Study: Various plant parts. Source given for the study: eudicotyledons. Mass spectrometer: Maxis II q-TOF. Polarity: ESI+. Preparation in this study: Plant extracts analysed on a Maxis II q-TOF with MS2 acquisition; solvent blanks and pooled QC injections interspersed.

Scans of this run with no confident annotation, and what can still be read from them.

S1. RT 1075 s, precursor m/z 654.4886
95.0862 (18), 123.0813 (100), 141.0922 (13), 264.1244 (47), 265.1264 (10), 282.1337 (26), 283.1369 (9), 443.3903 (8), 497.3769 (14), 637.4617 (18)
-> Mass differences fit NH3 to 637.4617. Small ions: 141.0922 C8H13O2+, 123.0813 C8H11O+, 95.0862 C7H11+. Candidate ion formulas, none certain: C36H68N3O5S+ (97% of fragment height); C39H64N3O5+ (92% of fragment height).

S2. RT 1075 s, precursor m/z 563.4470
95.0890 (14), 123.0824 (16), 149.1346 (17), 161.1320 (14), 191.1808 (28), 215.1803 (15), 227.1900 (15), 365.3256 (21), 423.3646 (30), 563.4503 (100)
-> Best ion formula, uncertain: C38H59O3+.

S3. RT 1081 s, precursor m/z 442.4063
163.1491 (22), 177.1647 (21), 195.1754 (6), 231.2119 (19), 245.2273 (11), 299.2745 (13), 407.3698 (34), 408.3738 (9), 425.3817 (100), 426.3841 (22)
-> Mass differences fit NH3 to 425.3817, H2O + NH3 to 407.3698. Ion formula C30H52NO+; adduct and structure open. This scan alone may not settle the call.

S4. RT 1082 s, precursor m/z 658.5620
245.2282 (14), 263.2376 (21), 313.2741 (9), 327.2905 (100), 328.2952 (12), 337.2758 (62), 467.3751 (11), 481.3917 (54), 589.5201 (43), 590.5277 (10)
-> Main product ions: 337.2758 C21H37O3+, 327.2905 C20H39O3+. Best ion formula, uncertain: C38H76NO7+.

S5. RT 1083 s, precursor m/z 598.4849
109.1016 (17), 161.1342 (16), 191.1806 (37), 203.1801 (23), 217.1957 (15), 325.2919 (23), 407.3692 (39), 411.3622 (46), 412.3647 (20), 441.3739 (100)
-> Likely formula C38H60O4 ([M+NH4]+, ion C38H64NO4+).

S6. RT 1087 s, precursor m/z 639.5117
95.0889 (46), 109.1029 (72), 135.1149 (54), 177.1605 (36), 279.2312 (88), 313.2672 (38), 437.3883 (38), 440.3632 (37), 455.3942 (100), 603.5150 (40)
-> Ion formula C40H67N2O4+; adduct and structure open. Another ion of the same compound would help confirm this.

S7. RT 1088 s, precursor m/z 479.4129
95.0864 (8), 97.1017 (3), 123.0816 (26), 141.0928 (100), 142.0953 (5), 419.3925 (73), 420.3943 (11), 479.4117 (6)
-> Mass differences fit C2H4O2 to 419.3925. Best ion formula, uncertain: C30H55O4+. Another ion of the same compound would help confirm this.

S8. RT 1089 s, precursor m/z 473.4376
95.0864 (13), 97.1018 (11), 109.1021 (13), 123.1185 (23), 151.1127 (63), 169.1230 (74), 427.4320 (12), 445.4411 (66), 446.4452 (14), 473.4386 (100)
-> Mass differences fit CH2O2 to 427.4320. Fragments: 445.4411 C31H57O+, 169.1230 C10H17O2+, 151.1127 C10H15O+, 95.0864 C7H11+. Best ion formula, uncertain: C32H57O2+.

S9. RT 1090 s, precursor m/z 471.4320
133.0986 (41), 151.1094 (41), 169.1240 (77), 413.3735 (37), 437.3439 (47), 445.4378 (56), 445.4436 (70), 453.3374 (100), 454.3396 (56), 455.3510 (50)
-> Small ions: 169.1240 C10H17O2+.

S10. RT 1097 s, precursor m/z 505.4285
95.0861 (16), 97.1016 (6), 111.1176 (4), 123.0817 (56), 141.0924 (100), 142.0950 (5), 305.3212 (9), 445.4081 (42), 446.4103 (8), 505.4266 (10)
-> Mass differences fit C2H4O2 to 445.4081. Best ion formula, uncertain: C32H57O4+.

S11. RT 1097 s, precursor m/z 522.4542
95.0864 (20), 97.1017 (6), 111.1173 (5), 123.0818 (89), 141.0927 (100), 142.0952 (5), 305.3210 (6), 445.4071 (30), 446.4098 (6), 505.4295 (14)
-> Mass differences fit NH3 to 505.4295. Likely formula C32H56O4 ([M+NH4]+, ion C32H60NO4+). This scan alone may not settle the call.

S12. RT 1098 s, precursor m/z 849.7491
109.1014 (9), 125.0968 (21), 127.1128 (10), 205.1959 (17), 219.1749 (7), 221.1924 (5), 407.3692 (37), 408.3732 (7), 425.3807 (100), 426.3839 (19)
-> Ion formula C60H97O2+; adduct and structure open. This scan alone may not settle the call.

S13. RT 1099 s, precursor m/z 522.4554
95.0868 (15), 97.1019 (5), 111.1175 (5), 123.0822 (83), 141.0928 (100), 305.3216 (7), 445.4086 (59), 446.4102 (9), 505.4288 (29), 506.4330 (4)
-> Mass differences fit NH3 to 505.4288. Best ion formula, uncertain: C32H60NO4+. This scan alone may not settle the call. Some main peaks are unassigned, so the spectrum may be mixed.

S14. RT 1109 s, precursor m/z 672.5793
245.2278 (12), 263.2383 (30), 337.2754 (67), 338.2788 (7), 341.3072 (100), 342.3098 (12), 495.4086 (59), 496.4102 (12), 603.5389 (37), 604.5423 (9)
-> Best ion formula, uncertain: C39H78NO7+.

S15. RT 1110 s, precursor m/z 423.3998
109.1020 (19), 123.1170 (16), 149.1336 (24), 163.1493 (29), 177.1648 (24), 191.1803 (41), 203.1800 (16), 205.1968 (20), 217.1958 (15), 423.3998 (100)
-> Fragments: 205.1968 C15H25+, 191.1803 C14H23+, 177.1648 C13H21+. Best ion formula, uncertain: C31H51+.
